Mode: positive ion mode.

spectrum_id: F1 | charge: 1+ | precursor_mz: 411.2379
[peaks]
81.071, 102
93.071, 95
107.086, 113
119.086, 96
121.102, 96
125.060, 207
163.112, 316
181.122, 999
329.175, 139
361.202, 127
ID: C22H35O7+; most likely C22H34O7 as [M+H]+. No structure assigned. RT 556 s.

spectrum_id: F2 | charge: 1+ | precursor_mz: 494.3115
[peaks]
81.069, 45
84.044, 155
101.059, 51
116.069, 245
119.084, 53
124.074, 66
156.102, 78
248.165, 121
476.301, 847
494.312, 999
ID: Composition C27H44NO7+; not identified further. This scan alone may not settle the call. RT 559 s.

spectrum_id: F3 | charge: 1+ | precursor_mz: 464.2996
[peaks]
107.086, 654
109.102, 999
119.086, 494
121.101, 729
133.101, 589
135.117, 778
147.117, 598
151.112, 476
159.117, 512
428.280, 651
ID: C26H42NO6+; most likely C26H41NO6 as [M+H]+. No structure assigned. RT 571 s.

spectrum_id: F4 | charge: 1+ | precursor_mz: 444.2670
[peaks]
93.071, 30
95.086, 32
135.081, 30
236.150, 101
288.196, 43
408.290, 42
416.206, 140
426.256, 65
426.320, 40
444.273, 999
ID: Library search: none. Formula: undetermined. Fragments with one fitting formula: 135.081 C9H11O+, 95.086 C7H11+, 93.071 C7H9+. RT 579 s.

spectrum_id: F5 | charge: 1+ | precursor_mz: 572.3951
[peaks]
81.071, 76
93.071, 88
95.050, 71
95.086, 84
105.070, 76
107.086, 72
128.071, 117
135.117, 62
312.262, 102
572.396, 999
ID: Tentative composition C34H54NO6+. RT 581 s.

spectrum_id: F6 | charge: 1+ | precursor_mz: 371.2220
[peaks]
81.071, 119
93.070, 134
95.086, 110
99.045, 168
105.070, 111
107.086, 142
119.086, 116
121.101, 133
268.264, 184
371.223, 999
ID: Tentative composition C23H31O4+. RT 589 s.

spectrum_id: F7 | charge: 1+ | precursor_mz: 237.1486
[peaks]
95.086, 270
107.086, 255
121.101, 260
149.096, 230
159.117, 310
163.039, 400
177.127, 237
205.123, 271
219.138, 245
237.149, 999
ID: Composition C14H21O3+; not identified further. RT 598 s.

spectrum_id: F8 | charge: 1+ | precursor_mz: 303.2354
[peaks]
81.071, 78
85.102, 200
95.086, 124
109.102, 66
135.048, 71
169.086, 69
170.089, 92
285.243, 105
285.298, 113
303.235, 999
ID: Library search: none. Formula: undetermined. Fragments with one fitting formula: 95.086 C7H11+, 85.102 C6H13+, 81.071 C6H9+. RT 598 s.

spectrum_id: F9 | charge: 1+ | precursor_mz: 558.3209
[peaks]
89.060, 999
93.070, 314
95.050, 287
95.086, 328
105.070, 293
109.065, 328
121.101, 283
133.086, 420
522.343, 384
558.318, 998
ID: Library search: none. Formula: undetermined. Fragments with one fitting formula: 109.065 C7H9O+, 105.070 C8H9+, 95.086 C7H11+, 93.070 C7H9+, 89.060 C4H9O2+. Often a marker: 89.060 (polyethylene glycol unit); isomers are possible. RT 600 s.

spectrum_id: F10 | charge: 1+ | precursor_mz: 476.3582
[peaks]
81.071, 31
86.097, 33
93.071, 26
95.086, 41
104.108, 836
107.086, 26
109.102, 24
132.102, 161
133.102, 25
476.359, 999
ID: Tentative composition C25H50NO7+. RT 606 s.
Candidates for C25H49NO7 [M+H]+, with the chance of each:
- CCCCCCCCCCCCCCC(=O)OCC(O)COC(OCC[N+](C)(C)C)C(=O)[O-], p=27%
- other, p=73%

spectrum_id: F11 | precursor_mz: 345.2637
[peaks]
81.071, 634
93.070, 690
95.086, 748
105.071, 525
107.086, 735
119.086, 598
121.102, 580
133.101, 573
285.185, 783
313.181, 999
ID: Tentative composition C19H37O5+. This spectrum alone may not be enough to confirm it. RT 606 s.

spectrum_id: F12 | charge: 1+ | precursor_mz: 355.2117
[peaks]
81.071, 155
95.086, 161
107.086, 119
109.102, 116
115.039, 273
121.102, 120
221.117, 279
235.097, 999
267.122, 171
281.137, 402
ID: Tentative composition C19H31O6+. This scan alone may not settle the call. RT 617 s.

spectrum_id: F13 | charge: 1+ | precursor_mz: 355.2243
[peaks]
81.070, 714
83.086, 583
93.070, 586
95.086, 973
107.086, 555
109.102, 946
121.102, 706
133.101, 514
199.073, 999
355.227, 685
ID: Tentative composition C16H36O6P+. This spectrum alone may not be enough to confirm it. RT 621 s.
Candidates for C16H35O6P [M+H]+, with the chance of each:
- CCCCOCCOP(=O)(OCCCC)OCCOCCCC (in silico), p=10%
- other, p=90%

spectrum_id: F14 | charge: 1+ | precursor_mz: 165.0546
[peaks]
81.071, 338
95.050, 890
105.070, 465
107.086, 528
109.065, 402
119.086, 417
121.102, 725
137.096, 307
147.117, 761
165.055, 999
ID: Tentative composition C9H9O3+. RT 623 s.

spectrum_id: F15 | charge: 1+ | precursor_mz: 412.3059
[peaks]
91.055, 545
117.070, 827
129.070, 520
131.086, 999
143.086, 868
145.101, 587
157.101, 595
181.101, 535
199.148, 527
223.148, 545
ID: C23H42NO5+; most likely C23H38O5 as [M+NH4]+. No structure assigned. RT 623 s.

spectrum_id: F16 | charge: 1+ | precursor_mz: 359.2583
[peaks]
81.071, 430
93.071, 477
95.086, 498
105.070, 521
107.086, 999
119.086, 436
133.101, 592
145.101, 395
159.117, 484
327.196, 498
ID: C23H35O3+; most likely C23H34O3 as [M+H]+. No structure assigned. RT 625 s.

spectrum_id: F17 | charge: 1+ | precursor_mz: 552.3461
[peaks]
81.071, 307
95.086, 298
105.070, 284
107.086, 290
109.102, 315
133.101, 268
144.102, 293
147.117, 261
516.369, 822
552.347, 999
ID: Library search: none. Formula: undetermined. Fragments with one fitting formula: 144.102 C7H14NO2+, 109.102 C8H13+, 107.086 C8H11+, 95.086 C7H11+, 81.071 C6H9+. RT 629 s.

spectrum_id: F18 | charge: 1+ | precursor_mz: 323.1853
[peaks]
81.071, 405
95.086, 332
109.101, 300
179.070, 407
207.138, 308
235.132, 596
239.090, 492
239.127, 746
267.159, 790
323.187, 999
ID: Tentative composition C18H27O5+. RT 631 s.

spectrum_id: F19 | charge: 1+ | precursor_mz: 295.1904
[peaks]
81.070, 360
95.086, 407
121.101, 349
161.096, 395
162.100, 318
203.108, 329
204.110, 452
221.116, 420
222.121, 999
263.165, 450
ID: C17H27O4+; most likely C17H26O4 as [M+H]+. No structure assigned. RT 631 s.

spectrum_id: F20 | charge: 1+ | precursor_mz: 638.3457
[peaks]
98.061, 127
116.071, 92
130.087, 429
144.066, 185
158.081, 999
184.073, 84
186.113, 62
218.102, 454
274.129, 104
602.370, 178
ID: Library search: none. Formula: undetermined. Losses from the precursor: HCl to 602.370. Fragments with one fitting formula: 158.081 C7H12NO3+, 144.066 C6H10NO3+, 130.087 C6H12NO2+, 116.071 C5H10NO2+, 98.061 C5H8NO+. RT 631 s.

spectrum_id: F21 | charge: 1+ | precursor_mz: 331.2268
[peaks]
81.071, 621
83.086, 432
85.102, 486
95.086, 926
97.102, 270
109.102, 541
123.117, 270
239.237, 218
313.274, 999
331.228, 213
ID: Composition C21H31O3+; not identified further. RT 635 s.

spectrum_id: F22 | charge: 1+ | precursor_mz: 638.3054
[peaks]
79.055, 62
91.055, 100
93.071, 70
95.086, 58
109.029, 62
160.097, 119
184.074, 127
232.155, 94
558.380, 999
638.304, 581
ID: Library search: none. Formula: undetermined. Fragments with one fitting formula: 160.097 C7H14NO3+, 109.029 C6H5O2+, 93.071 C7H9+, 91.055 C7H7+, 79.055 C6H7+. RT 638 s.

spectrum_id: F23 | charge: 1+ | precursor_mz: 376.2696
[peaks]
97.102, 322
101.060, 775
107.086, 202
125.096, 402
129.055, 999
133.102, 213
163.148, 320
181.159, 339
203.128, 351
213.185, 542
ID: C19H38NO6+; most likely C19H34O6 as [M+NH4]+. No structure assigned. Class: Fatty Acyls. RT 641 s.

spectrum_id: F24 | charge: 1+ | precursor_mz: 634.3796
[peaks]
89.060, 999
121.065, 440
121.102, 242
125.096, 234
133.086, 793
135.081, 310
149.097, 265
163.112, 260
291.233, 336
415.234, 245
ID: Tentative composition C31H56NO12+. RT 642 s.

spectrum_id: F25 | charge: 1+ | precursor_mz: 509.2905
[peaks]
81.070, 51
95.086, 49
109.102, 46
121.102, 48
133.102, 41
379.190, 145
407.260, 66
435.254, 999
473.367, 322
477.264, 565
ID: Tentative composition C31H41O6+. RT 645 s.

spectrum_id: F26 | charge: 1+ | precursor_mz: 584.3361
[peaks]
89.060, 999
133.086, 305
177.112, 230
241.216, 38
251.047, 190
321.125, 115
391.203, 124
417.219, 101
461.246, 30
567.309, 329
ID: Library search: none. Formula: undetermined. Fragments with one fitting formula: 89.060 C4H9O2+. Often a marker: 89.060 (polyethylene glycol unit); isomers are possible. RT 648 s.

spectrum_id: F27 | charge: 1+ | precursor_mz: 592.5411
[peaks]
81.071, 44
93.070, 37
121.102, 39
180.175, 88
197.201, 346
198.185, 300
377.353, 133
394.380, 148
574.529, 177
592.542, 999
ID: Tentatively 1,14,27-triazacyclononatriacontane-2,15,28-trione, O=C1CCCCCCCCCCCNC(=O)CCCCCCCCCCCNC(=O)CCCCCCCCCCCN1 (C36H69N3O3, [M+H]+). RT 655 s.
Candidates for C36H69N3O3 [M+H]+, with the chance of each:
- 1,14,27-triazacyclononatriacontane-2,15,28-trione, O=C1CCCCCCCCCCCNC(=O)CCCCCCCCCCCNC(=O)CCCCCCCCCCCN1, p=52%
- other, p=48%

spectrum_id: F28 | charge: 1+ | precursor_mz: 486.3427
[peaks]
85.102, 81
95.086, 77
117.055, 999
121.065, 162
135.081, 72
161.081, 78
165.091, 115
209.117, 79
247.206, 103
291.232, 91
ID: [M+NH4]+ of C26H44O7; a weak lead is CCCCCCCCCc1ccc(OCCOCCOCCOCCOCC(=O)OC)cc1 or something close to it. RT 657 s.

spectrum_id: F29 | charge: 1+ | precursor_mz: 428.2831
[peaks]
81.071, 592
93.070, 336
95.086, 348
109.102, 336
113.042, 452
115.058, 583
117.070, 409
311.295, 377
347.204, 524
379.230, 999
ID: Composition C23H42NO4S+; not identified further. RT 657 s.

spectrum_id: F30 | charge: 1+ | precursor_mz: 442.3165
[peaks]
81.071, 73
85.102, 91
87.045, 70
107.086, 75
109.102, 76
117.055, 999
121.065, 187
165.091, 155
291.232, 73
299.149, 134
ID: [M+NH4]+ of C24H40O6; a weak lead is CCCCCCCCCc1ccc(OCCOCCOCCOCC(=O)OC)cc1 or something close to it. RT 658 s.
Candidates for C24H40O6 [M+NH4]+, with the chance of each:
- CCCCCCCCCc1ccc(OCCOCCOCCOCC(=O)OC)cc1, p=17%
- other, p=83%

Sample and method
Source given for the study: environmental samples
MS platform: Q Exactive
Study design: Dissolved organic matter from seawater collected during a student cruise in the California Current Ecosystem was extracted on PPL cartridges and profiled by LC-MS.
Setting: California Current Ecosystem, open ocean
Extract: solid-phase extraction, PPL cartridge
Material: seawater dissolved organic matter
Project: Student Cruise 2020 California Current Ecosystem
Tags: DOM, Ocean, CCE
